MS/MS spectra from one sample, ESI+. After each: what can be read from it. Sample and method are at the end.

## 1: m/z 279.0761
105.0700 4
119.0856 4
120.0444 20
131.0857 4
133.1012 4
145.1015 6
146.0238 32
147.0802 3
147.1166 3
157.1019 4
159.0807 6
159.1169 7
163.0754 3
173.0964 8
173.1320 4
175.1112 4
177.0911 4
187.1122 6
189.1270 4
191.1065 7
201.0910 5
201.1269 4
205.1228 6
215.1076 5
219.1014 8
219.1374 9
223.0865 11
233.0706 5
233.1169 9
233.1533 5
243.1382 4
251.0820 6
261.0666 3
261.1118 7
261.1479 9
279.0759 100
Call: Fragments with one fitting formula: 147.1166 C11H15+, 131.0857 C10H11+, 105.0700 C8H9+. No confident formula. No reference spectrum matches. RT 6.0 min.

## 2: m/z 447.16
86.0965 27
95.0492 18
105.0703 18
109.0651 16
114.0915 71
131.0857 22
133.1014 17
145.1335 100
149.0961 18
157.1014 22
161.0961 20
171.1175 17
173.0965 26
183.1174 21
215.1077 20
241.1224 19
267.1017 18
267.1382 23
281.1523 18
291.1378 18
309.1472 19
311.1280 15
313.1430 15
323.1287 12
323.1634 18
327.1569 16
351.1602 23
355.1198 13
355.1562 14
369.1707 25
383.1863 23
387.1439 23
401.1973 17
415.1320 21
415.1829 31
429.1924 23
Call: Fragments with one fitting formula: 131.0857 C10H11+, 105.0703 C8H9+, 86.0965 C5H12N+. Often a marker: 86.0965 (leucine or isoleucine immonium); isomers are possible. No confident formula. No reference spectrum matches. RT 7.2 min.

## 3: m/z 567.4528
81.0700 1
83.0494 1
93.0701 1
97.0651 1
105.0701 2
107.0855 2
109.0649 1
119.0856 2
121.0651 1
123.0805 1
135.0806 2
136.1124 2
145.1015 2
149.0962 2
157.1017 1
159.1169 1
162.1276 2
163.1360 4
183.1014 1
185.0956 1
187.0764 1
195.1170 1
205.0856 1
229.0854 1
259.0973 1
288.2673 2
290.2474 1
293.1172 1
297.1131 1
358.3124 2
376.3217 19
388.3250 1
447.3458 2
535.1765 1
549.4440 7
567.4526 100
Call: Fragments with one fitting formula: 145.1015 C11H13+, 107.0855 C8H11+, 105.0701 C8H9+. No confident formula. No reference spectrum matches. RT 7.5 min.

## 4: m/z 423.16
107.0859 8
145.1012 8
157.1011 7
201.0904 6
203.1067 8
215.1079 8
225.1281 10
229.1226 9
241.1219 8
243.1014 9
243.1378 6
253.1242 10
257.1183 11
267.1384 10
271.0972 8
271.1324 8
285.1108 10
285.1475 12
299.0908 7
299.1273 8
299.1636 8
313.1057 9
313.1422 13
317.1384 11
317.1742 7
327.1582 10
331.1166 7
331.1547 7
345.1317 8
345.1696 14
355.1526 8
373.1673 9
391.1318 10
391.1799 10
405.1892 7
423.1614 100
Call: Likely calcium adduct ion: CaC16H33NO7S+. Confidence 0.57. RT 7.9 min.

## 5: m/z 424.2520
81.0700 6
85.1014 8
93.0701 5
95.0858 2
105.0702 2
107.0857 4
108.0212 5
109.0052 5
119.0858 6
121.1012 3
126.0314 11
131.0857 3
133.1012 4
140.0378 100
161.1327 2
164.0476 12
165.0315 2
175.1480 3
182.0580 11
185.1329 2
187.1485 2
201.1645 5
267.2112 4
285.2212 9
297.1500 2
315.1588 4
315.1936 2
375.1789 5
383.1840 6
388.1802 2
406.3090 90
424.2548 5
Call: Fragments with one fitting formula: 119.0858 C9H11+, 85.1014 C6H13+, 81.0700 C6H9+. No confident formula. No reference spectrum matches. RT 10.3 min.

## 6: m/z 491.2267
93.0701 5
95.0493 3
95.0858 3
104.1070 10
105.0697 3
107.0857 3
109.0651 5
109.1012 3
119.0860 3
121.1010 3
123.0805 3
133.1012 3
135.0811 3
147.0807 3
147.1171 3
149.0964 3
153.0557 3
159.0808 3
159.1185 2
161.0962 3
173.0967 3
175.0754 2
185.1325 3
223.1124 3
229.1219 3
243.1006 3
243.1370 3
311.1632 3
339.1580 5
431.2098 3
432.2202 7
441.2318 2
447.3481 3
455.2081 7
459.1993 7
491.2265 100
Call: Fragments with one fitting formula: 109.0651 C7H9O+, 104.1070 C5H14NO+, 93.0701 C7H9+. Often a marker: 104.1070 (choline); isomers are possible. No confident formula. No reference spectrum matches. RT 9.7 min.

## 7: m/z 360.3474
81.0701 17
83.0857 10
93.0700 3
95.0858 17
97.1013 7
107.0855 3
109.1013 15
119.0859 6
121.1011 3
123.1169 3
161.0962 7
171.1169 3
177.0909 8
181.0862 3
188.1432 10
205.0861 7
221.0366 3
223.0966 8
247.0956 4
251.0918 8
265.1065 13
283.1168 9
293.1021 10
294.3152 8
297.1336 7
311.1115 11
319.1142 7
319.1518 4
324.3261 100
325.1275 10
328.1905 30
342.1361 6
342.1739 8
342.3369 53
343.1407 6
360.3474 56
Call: Fragments with one fitting formula: 109.1013 C8H13+, 95.0858 C7H11+, 81.0701 C6H9+. No confident formula. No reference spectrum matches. RT 6.4 min.

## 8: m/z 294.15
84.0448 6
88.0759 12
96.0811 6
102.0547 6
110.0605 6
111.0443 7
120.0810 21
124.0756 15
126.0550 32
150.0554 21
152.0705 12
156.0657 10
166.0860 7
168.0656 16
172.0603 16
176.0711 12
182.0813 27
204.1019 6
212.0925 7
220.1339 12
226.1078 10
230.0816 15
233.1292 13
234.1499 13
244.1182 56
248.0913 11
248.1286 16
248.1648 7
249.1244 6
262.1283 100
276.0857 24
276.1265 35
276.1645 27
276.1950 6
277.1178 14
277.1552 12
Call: Fragments with one fitting formula: 120.0810 C8H10N+, 111.0443 C6H7O2+, 88.0759 C4H10NO+. Often a marker: 120.0810 (phenylalanine immonium); isomers are possible. No confident formula. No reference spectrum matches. RT 2.5 min.

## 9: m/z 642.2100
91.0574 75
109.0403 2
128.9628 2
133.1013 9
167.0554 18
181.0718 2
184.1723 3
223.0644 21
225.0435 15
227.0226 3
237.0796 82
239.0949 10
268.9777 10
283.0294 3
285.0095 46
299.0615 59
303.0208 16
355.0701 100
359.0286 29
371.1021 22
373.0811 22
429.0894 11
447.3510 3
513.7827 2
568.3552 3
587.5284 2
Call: Likely siloxane background ion. Confidence 0.95. RT 12.4 min.

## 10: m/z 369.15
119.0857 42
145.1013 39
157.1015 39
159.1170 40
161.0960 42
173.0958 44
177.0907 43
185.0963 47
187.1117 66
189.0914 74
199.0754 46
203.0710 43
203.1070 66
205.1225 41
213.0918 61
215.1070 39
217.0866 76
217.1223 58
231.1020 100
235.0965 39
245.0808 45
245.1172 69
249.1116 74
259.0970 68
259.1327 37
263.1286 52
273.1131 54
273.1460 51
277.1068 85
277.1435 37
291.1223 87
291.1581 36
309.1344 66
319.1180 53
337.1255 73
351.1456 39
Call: Likely calcium adduct ion: CaC13H31NO6S+. Confidence 0.52. RT 7.1 min.

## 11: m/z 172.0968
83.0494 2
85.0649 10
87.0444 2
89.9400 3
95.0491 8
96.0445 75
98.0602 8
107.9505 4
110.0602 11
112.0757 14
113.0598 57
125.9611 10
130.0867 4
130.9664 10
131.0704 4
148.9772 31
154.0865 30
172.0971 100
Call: Fragments with one fitting formula: 130.0867 C6H12NO2+. No confident formula. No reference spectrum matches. RT 2.1 min.

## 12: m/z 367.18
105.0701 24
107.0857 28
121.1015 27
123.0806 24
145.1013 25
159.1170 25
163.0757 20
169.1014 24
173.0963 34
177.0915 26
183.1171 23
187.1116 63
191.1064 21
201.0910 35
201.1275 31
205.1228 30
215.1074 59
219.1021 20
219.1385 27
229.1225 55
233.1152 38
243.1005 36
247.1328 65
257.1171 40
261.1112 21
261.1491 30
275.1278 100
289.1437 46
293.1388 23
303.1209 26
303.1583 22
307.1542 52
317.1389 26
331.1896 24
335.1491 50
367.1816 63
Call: Fragments with one fitting formula: 145.1013 C11H13+, 121.1015 C9H13+, 107.0857 C8H11+. No confident formula. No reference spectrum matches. RT 9.2 min.

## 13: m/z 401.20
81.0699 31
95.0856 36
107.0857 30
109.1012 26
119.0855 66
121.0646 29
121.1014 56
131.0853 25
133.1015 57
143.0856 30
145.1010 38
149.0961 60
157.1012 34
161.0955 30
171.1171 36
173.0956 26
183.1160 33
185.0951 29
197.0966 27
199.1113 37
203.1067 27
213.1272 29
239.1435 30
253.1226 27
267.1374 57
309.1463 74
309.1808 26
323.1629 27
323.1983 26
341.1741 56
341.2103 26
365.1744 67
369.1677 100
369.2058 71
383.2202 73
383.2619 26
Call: Fragments with one fitting formula: 133.1015 C10H13+, 121.1014 C9H13+, 119.0855 C9H11+. No confident formula. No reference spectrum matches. RT 10.2 min.

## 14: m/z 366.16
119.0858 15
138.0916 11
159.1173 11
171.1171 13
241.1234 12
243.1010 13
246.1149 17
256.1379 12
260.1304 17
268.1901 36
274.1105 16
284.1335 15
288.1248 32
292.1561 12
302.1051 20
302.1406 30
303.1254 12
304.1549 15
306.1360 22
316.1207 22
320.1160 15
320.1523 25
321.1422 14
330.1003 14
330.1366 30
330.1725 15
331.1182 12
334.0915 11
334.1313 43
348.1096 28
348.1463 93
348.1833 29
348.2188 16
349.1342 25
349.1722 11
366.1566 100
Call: Fragments with one fitting formula: 171.1171 C13H15+, 138.0916 C8H12NO+, 119.0858 C9H11+. No confident formula. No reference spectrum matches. RT 4.3 min.

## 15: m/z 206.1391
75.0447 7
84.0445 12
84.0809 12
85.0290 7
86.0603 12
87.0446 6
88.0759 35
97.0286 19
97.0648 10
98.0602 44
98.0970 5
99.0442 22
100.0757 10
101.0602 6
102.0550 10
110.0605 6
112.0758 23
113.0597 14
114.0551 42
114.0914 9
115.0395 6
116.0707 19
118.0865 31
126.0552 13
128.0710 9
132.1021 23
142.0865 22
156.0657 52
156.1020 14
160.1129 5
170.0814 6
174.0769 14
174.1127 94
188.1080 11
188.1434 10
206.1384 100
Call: Fragments with one fitting formula: 118.0865 C5H12NO2+, 116.0707 C5H10NO2+, 88.0759 C4H10NO+. No confident formula. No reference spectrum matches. RT 0.7 min.

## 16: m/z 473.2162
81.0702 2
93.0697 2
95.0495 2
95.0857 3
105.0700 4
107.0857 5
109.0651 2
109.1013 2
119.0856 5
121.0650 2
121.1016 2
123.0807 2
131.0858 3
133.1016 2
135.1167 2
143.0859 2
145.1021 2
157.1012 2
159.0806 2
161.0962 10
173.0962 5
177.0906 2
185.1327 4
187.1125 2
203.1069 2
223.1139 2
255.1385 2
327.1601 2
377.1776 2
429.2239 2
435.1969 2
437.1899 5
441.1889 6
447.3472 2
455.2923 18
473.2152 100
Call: Fragments with one fitting formula: 119.0856 C9H11+, 107.0857 C8H11+, 105.0700 C8H9+. No confident formula. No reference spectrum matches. RT 9.9 min.

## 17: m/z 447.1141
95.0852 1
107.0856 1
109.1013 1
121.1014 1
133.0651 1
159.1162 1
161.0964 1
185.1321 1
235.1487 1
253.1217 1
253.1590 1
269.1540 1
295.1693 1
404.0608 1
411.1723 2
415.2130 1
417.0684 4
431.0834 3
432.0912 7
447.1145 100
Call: Fragments with one fitting formula: 121.1014 C9H13+, 109.1013 C8H13+, 95.0852 C7H11+. No confident formula. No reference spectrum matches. RT 10.2 min.

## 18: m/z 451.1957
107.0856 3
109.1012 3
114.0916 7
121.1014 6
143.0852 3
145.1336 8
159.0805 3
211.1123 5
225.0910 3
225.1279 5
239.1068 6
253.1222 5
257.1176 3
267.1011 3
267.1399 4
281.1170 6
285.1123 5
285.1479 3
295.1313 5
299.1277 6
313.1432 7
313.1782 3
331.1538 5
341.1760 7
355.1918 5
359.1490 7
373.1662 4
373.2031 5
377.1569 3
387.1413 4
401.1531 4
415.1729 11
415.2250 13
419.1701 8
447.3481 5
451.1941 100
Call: Fragments with one fitting formula: 143.0852 C11H11+, 121.1014 C9H13+, 114.0916 C6H12NO+. No confident formula. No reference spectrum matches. RT 9.3 min.

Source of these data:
Source given for the study: environmental samples
Instrument: Q Exactive
Material: seawater dissolved organic matter
Method: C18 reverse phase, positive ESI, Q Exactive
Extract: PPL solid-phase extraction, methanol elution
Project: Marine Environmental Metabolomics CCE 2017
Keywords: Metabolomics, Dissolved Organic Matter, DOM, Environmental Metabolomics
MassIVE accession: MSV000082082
